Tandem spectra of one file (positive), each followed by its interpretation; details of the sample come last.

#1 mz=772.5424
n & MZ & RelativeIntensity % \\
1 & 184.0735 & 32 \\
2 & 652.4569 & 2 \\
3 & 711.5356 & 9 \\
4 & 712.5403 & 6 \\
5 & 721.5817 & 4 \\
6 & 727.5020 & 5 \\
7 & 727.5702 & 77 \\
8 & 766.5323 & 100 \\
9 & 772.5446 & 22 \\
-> Tentative composition C42H79NO9P+. RT = 339 s

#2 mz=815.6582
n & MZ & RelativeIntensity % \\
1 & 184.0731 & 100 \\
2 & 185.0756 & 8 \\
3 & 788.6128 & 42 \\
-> Probably PC O-38:3, C46H88NO7P, as [M+NH4]+. Estimated probability 0.81. RT = 467 s.
Peaks:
- 184.0731 C5H15NO4P+

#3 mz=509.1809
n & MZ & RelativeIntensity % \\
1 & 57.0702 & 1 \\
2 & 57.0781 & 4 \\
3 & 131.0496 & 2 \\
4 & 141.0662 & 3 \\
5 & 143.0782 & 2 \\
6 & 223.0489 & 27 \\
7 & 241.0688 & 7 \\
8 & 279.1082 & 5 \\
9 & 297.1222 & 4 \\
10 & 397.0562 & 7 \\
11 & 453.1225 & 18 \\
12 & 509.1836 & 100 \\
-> Reads as metal adduct ion. Estimated probability 0.66. RT = 285 s

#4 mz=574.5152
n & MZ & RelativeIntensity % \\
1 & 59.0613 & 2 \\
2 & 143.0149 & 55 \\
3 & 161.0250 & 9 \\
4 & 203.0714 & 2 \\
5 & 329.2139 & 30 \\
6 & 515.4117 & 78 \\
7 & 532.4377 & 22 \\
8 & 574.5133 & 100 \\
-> The ion is C35H69NNaO3+. This ion alone may not settle the call. Much of the strong signal is not assigned to this ion. RT = 441 s

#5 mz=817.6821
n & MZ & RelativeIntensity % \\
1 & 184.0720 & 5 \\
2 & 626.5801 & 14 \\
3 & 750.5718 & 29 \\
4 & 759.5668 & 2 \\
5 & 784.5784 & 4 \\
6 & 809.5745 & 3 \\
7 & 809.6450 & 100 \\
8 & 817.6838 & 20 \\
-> Tentative composition C47H95NO7P+. The selected precursor is its M+1 isotope peak. RT = 478 s

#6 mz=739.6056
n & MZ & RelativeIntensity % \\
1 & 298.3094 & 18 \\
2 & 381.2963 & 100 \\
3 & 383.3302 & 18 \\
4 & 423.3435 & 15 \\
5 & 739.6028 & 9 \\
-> Probably MG 18:0, C21H42O4, as [2M+Na]+. This ion alone may not settle the call. Estimated probability 0.70. RT = 223 s.
Peaks:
- 381.2963 C21H42NaO4+
- 383.3302 C27H43O+
- 423.3435 C24H48NaO4+
- 739.6028 C42H84NaO8+ precursor

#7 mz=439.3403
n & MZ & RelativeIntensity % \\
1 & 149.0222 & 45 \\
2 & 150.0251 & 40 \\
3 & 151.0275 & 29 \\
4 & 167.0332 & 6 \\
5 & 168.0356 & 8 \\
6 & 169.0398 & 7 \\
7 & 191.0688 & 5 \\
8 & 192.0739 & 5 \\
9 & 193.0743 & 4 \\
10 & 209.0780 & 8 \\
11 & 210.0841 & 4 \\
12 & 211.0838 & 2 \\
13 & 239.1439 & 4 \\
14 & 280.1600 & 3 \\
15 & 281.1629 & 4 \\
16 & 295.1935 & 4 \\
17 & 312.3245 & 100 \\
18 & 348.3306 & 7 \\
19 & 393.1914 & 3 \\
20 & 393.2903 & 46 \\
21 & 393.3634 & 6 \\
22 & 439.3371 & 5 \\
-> Tentative composition C26H47O5+. This ion alone may not settle the call. RT = 243 s

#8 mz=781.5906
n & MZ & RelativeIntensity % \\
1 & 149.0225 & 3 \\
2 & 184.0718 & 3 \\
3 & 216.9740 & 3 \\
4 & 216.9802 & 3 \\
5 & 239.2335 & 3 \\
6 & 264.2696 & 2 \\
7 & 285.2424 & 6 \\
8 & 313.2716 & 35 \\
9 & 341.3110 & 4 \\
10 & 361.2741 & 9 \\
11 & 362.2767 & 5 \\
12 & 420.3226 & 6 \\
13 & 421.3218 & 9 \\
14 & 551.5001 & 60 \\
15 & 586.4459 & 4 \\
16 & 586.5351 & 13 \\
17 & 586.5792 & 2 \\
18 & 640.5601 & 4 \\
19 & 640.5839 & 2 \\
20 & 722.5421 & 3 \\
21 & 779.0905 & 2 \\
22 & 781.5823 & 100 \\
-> Tentatively the lipid PE O-40:5 (C45H82NO7P, [M+H]+). The selected precursor is its M+1 isotope peak. Estimated probability 0.50. RT = 477 s

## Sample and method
Species: Homo sapiens
Material: plasma
Project: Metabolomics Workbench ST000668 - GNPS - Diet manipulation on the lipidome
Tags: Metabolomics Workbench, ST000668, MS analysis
